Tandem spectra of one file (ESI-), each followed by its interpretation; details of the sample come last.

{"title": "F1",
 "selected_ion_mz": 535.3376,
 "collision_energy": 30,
 "msms": {"145.0980": [100, "C6H13N2O2-"], "145.0616": [80, "C5H9N2O3-"], "517.3251": 47, "127.0510": [46, "C5H7N2O2-"], "128.0351": [28, "C5H6NO3-"], "473.3384": [27, "C28H45N2O4-"], "269.0457": [12, "C15H9O5-"], "85.0295": [11, "C4H5O2-"], "101.0242": [11, "C4H5O3-"], "207.9937": 11, "307.1929": 10, "59.0140": [10, "C2H3O2-"], "120.0126": 10}}
Likely Gln-CA, CC(CCC(=O)NC(CCC(N)=O)C(=O)O)C1CCC2C3C(O)CC4CC(O)CCC4(C)C3CC(O)C12C or a close isomer (C29H48N2O7, [M-H]-). Likely class: Steroids and steroid derivatives. Estimated probability 0.83. The spectrum may be mixed. Retention time: 4.1 min.

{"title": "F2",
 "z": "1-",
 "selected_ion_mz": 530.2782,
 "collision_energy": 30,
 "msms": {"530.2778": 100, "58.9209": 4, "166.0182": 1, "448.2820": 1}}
Ion formula probably C26H44NO8S-. A better scan would help confirm this. Retention time: 4.1 min.

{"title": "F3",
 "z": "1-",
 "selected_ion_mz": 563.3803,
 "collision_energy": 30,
 "msms": {"563.3806": [100, "C30H51N4O6- (precursor)"], "522.3621": 41, "173.1040": [26, "C6H13N4O2-"], "521.3593": [19, "C29H49N2O6-"], "131.0828": [6, "C5H11N2O2-"], "547.3537": 4, "174.1073": 4, "329.2328": [3, "C18H33O5-"], "504.3521": 3, "80.9653": 2, "503.3555": 2, "465.2272": 1, "546.3437": 1, "195.0048": 1}}
The ion is C30H51N4O6-. Likely class: Steroids and steroid derivatives. Estimated probability 0.99. Retention time: 4.1 min.

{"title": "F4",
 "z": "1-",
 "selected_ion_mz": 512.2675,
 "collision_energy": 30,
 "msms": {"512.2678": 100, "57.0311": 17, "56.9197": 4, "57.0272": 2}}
Ion formula probably C26H42NO7S-. Another ion of the same compound would help confirm this. Retention time: 4.1 min.

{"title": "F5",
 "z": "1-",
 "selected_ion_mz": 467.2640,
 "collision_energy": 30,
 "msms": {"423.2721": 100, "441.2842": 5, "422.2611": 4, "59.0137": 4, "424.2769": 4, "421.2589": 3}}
The ion is C25H39O8-. Another ion of the same compound would help confirm this. Retention time: 4.1 min.

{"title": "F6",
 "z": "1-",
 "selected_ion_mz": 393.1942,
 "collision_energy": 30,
 "msms": {"393.1936": [100, "C18H33O7S- (precursor)"], "79.9572": 12, "263.0953": [5, "C11H19O5S-"], "329.2337": 2, "80.9650": [1, "HO3S-"], "313.1072": 1, "243.0330": 1, "295.2278": [1, "C18H31O3-"], "229.0174": 1}}
C18H33O7S-; most likely C18H34O7S as [M-H]-. No structure assigned. Estimated probability 0.78. Retention time: 4.1 min.

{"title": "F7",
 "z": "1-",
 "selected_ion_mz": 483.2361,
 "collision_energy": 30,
 "msms": {"483.2354": [100, "C21H40O10P- (precursor)"], "391.1878": [39, "C18H32O7P-"], "171.0061": [34, "C3H8O6P-"], "152.9956": [20, "C3H6O5P-"], "78.9589": [17, "O3P-"], "409.1999": [2, "C18H34O8P-"], "255.2318": [2, "C16H31O2-"], "437.2547": 1, "392.1930": 1, "96.9695": 1, "80.9651": 1}}
C21H40O10P-; most likely C21H41O10P as [M-H]-. No structure assigned. Estimated probability 0.80. Retention time: 4.1 min.

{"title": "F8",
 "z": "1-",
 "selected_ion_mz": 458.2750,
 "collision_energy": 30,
 "msms": {"128.0350": [100, "C5H6NO3-"], "329.2327": [10, "C18H33O5-"], "146.0457": 2}}
C23H40NO8-; most likely C23H41NO8 as [M-H]-. No structure assigned. Likely class: Carboxylic acids and derivatives. Estimated probability 0.85. Retention time: 4.1 min.

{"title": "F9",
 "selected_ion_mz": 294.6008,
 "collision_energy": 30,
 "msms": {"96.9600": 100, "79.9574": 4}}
Reads as inorganic or metal-containing ion. A better scan would help confirm this. Estimated probability 0.78. Retention time: 4.1 min.

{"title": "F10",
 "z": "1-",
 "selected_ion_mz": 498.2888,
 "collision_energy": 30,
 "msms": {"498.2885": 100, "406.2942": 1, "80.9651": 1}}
The ion is C26H44NO6S-. A better scan would help confirm this. Retention time: 4.1 min.

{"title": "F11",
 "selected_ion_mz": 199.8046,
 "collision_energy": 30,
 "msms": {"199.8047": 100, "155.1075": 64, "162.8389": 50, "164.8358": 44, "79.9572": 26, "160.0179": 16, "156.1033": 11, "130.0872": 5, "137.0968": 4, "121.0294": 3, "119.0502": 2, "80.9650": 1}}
Reads as inorganic or metal-containing ion. Estimated probability 0.80. The spectrum may be mixed. Retention time: 4.1 min.

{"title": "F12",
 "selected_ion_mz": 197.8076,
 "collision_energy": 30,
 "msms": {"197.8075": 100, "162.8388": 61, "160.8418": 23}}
Reads as inorganic or metal-containing ion. A better scan would help confirm this. Estimated probability 0.78. Retention time: 4.1 min.

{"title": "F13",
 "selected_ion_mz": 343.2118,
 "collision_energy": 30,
 "msms": {"343.2115": [100, "C18H31O6- (precursor)"], "80.9650": 6, "229.1444": [6, "C12H21O4-"], "325.2020": [6, "C18H29O5-"], "171.1022": [4, "C9H15O3-"], "261.1477": 3, "211.1340": [3, "C12H19O3-"], "201.1131": [3, "C10H17O4-"], "209.1181": [2, "C12H17O3-"], "79.9572": 2, "237.1497": [2, "C14H21O3-"], "263.1662": 2, "123.0813": [2, "C8H11O-"], "307.1907": [1, "C18H27O4-"]}}
The ion is C18H31O6-. Estimated probability 1.00. Retention time: 4.1 min.

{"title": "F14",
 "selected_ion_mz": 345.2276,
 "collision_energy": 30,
 "msms": {"345.2269": [100, "C18H33O6- (precursor)"], "157.0868": [9, "C8H13O3-"], "215.1286": [9, "C11H19O4-"], "245.1385": [8, "C12H21O5-"], "201.1126": [6, "C10H17O4-"], "209.1182": 5, "229.1434": [5, "C12H21O4-"], "151.1130": [4, "C10H15O-"], "197.1184": [3, "C11H17O3-"], "171.1025": [3, "C9H15O3-"], "327.2171": [3, "C18H31O5-"], "80.9650": 3, "263.1638": [2, "C16H23O3-"], "259.1537": [2, "C13H23O5-"]}}
Tentatively the lipid FA 18:1;O4 (C18H34O6, [M-H]-). Estimated probability 0.71. Retention time: 4.1 min.

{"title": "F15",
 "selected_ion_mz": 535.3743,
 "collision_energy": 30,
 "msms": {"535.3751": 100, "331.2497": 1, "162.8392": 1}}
The ion is C30H51N2O6-. A better scan would help confirm this. Retention time: 4.1 min.

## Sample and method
Organism or sample type: Mus musculus
MS platform: Thermo Orbitrap Exploris 120
Run details: dose: 24 mg/kg; treatment: sodium fluoride (gavage); extract: 80% methanol-water; time: 8 weeks; strain: C57BL/6J; material: ileal contents
Dataset: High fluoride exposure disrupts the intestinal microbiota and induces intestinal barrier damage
